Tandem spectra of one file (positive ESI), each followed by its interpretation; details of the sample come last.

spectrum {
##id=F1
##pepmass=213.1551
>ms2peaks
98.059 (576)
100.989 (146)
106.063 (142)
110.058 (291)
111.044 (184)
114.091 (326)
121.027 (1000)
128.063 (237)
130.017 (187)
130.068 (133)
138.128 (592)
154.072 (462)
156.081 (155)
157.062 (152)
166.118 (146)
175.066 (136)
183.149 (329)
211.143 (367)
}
Low-mass fragments fit 138.128 C9H16N+. Elutes at 5.0 min.

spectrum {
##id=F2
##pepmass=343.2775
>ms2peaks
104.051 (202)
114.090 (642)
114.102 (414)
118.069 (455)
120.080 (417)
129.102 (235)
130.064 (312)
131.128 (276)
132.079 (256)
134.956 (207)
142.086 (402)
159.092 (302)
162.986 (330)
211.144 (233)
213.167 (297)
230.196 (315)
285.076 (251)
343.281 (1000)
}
Ion formula probably C16H35N6O2+. A better scan would help confirm this. Confidence 0.77. Elutes at 5.0 min.

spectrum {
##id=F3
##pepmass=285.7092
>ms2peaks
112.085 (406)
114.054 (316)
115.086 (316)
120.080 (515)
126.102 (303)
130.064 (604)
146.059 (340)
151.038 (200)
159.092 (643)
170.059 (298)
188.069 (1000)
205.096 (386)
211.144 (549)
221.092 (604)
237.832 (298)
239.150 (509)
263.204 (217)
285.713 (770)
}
No confident match or formula. Elutes at 4.7 min.

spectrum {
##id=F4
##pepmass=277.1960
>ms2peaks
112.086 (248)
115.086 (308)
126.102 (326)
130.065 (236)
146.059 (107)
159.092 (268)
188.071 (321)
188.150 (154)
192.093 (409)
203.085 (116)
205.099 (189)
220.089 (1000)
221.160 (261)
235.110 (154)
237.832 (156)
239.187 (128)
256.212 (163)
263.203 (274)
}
Low-mass fragments fit 115.086 C5H11N2O+. Elutes at 4.8 min.

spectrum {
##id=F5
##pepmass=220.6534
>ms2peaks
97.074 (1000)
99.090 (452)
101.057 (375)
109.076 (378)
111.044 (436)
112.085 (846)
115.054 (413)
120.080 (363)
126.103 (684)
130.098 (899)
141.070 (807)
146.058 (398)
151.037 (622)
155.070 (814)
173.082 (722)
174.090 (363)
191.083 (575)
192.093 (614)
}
No confident match or formula. Elutes at 4.7 min.

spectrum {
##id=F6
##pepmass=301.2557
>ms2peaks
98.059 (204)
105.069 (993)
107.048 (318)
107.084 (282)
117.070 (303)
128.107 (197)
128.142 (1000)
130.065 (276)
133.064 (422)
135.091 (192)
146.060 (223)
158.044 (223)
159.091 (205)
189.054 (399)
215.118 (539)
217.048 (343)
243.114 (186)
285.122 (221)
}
Low-mass fragments fit 128.142 C8H18N+. Elutes at 4.8 min.

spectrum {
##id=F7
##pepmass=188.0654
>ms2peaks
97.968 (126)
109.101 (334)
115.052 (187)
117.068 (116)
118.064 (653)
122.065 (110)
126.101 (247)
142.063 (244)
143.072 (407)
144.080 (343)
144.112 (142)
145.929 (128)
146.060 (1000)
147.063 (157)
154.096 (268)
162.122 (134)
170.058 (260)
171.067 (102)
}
Ion formula probably C9H11NNaO2+. This ion alone may not settle the call. Elutes at 4.7 min.

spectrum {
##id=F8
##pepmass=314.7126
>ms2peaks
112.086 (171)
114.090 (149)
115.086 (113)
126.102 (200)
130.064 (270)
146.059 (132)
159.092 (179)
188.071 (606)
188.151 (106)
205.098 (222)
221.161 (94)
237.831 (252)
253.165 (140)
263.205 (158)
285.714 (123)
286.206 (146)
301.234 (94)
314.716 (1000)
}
No confident match or formula. Elutes at 4.7 min.

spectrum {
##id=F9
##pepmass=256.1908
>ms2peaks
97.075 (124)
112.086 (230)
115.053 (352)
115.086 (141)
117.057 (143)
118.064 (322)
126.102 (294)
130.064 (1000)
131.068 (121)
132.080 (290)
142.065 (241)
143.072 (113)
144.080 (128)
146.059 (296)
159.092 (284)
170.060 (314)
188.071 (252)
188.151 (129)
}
Candidate ion formulas, none certain: C14H26NO3+ (50% of fragment height). Elutes at 4.6 min.

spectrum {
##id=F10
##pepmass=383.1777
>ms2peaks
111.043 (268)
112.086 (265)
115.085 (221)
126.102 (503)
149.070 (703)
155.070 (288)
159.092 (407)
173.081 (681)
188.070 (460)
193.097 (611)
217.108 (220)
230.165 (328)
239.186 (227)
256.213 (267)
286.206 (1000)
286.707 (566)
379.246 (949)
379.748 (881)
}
Likely formula C18H26N2O7 ([M+H]+, ion C18H27N2O7+). A better scan would help confirm this. Confidence 0.86. Elutes at 4.8 min.

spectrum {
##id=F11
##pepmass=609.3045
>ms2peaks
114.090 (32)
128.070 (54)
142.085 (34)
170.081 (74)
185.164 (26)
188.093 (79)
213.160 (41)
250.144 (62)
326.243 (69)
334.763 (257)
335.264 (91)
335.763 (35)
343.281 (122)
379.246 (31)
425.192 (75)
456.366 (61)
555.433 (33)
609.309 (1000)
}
Ion formula probably C26H50NaO14+. This ion alone may not settle the call. Elutes at 4.9 min.

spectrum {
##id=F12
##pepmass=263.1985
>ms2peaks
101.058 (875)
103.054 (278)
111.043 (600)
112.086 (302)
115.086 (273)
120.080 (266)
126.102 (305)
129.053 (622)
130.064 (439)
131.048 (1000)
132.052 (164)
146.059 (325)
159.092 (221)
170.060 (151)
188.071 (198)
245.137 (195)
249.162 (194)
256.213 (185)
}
Low-mass fragments fit 115.086 C5H11N2O+. Elutes at 4.7 min.

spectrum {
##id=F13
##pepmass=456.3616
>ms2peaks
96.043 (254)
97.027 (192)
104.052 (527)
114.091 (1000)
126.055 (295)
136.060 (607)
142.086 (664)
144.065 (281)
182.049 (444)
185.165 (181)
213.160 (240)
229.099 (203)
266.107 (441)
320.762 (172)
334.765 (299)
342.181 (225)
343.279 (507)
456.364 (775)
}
Unassigned. Elutes at 4.9 min.

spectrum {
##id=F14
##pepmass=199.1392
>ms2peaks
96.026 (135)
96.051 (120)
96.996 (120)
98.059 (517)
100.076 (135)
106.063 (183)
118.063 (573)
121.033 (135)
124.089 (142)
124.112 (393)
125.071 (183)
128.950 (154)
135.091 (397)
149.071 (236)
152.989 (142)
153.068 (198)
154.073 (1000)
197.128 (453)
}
Low-mass fragments fit 124.112 C8H14N+. Elutes at 4.9 min.

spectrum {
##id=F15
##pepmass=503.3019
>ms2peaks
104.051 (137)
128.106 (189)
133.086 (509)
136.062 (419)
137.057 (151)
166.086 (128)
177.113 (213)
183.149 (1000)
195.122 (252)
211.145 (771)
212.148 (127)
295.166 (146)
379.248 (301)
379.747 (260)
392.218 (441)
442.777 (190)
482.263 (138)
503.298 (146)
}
Unassigned. Elutes at 4.9 min.

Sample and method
Species: Photorhabdus or Xenorhabdus
Acquired on: impact
Preparation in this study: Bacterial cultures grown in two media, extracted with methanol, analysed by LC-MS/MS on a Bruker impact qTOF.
Sample metadata: extract: methanol; material: bacterial culture extract; method: Bruker impact qTOF LC-MS/MS
Study: PhotoXeno Thai screen
Repository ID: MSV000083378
